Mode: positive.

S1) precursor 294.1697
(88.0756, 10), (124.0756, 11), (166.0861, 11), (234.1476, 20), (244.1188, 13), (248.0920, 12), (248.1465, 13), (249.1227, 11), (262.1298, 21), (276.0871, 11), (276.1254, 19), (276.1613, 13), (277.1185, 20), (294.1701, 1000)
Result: Small ions: 124.0756 C7H10NO+, 88.0756 C4H10NO+. Elutes at 1.8 min.

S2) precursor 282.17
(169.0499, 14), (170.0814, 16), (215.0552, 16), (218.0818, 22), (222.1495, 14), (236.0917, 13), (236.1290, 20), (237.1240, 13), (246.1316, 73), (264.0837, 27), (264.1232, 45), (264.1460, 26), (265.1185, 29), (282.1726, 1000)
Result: Small ions: 170.0814 C8H12NO3+. Elutes at 1.8 min.

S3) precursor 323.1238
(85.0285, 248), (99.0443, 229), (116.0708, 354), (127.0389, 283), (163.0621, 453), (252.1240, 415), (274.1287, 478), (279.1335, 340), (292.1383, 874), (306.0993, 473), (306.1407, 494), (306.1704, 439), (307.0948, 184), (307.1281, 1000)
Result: Small ions: 127.0389 C6H7O3+, 116.0708 C5H10NO2+, 99.0443 C5H7O2+, 85.0285 C4H5O2+. Elutes at 1.9 min.

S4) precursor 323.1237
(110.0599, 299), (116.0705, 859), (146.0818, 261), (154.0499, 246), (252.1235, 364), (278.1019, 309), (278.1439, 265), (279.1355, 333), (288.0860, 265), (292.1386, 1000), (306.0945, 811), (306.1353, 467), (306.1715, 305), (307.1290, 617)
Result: Small ions: 154.0499 C7H8NO3+, 146.0818 C6H12NO3+, 116.0705 C5H10NO2+, 110.0599 C6H8NO+. Elutes at 1.8 min.

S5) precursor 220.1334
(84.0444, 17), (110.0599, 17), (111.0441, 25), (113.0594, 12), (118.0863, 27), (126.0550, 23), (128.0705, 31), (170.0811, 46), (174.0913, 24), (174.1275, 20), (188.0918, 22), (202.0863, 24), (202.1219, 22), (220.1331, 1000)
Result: Small ions: 174.1275 C12H16N+, 128.0705 C6H10NO2+, 126.0550 C6H8NO2+, 111.0441 C6H7O2+, 110.0599 C6H8NO+, 84.0444 C4H6NO+. Commonly read as 84.0444 (glutamate or glutamine fragment), though other structures fit. Elutes at 1.9 min.

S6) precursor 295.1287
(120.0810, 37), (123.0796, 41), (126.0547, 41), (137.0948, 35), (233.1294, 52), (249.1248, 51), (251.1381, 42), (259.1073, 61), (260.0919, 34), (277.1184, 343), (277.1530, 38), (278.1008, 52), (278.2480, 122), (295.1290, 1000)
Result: Small ions: 126.0547 C6H8NO2+, 120.0810 C8H10N+. Elutes at 1.8 min.

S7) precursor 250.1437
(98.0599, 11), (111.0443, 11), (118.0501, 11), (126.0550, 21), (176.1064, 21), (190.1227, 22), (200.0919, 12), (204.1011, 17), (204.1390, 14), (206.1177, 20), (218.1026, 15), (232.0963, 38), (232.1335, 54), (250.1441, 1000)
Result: Small ions: 126.0550 C6H8NO2+, 118.0501 C4H8NO3+, 111.0443 C6H7O2+, 98.0599 C5H8NO+. Elutes at 1.9 min.

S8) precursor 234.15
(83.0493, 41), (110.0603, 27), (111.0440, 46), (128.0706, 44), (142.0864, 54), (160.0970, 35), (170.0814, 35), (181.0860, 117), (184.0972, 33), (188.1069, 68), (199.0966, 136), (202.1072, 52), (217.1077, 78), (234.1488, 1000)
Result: Small ions: 142.0864 C7H12NO2+, 128.0706 C6H10NO2+, 111.0440 C6H7O2+, 110.0603 C6H8NO+, 83.0493 C5H7O+. Elutes at 1.9 min.

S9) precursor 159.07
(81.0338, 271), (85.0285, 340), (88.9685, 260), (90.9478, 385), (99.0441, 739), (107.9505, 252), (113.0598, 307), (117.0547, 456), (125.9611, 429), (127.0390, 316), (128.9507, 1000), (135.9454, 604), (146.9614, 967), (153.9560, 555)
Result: Reads as inorganic or metal-containing ion. A better scan would help confirm this. Estimated probability 0.78. Elutes at 1.8 min.

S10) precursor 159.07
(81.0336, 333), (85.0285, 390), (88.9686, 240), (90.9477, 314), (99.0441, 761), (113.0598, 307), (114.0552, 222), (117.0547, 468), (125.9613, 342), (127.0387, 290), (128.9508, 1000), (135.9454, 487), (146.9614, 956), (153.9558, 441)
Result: Reads as inorganic or metal-containing ion. A better scan would help confirm this. Estimated probability 0.78. Elutes at 1.9 min.

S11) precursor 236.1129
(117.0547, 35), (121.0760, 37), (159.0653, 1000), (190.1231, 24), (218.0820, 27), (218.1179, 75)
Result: Small ions: 159.0653 C7H11O4+. Elutes at 1.8 min.

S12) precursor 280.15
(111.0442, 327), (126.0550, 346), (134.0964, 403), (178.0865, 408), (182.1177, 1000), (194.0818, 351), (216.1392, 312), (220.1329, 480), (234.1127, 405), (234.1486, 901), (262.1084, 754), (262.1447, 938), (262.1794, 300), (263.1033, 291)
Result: No confident match or formula. Elutes at 1.9 min.

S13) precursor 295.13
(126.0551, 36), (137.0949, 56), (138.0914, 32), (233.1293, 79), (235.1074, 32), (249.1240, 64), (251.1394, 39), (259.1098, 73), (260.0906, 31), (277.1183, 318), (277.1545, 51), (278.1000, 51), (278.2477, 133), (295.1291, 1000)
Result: Small ions: 138.0914 C8H12NO+, 126.0551 C6H8NO2+. Elutes at 1.9 min.

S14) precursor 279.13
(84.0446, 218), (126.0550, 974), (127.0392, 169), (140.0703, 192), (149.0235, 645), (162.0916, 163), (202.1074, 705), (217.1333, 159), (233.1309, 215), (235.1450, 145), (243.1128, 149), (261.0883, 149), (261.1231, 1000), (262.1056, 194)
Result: Small ions: 127.0392 C6H7O3+, 126.0550 C6H8NO2+, 84.0446 C4H6NO+. Commonly read as 84.0446 (glutamate or glutamine fragment), though other structures fit. Elutes at 1.9 min.

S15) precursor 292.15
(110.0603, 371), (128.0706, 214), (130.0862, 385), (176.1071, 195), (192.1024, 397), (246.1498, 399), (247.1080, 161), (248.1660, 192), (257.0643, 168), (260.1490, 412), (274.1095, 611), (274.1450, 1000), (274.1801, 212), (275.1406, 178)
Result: Small ions: 130.0862 C6H12NO2+, 128.0706 C6H10NO2+, 110.0603 C6H8NO+. Elutes at 1.8 min.

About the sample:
Source given for the study: environmental samples
Mass spectrometer: Q Exactive
Material: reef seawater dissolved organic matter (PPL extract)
Setting: coral reef, Moorea
Extract: solid-phase extraction (PPL)
Data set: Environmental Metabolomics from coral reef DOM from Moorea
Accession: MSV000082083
